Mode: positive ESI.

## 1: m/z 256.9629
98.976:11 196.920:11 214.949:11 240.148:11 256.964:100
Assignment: Reads as inorganic or metal-containing ion. Confidence 0.65. It comes off at 48 s.

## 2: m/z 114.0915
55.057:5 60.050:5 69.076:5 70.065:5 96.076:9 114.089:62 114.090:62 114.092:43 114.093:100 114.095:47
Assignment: Ion formula probably C6H12NO+. It comes off at 202 s.

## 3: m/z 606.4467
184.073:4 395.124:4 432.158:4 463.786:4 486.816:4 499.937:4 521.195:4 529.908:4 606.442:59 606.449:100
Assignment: A weak lead: PC O-24:1, C32H64NO7P, [M+H]+. It comes off at 358 s.

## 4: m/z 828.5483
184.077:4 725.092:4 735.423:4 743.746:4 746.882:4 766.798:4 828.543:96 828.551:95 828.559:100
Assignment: Ion formula probably C48H79NO8P+. A better scan would help confirm this. It comes off at 412 s.

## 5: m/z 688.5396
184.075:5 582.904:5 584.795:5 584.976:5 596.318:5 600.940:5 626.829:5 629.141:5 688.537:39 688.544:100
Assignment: Reads as inorganic or metal-containing ion. Confidence 0.65. It comes off at 418 s.

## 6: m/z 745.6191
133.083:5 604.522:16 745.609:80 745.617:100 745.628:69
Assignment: Ion formula probably C42H86N2O6P+. A better scan would help confirm this. Confidence 0.73. It comes off at 682 s.

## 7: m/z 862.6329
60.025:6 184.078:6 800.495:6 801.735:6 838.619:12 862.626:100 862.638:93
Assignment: Ion formula probably C50H89NO8P+. It comes off at 748 s.

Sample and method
Organism: Homo sapiens
Preparation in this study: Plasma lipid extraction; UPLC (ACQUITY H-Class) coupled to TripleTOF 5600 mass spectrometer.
Run details: material: plasma
Data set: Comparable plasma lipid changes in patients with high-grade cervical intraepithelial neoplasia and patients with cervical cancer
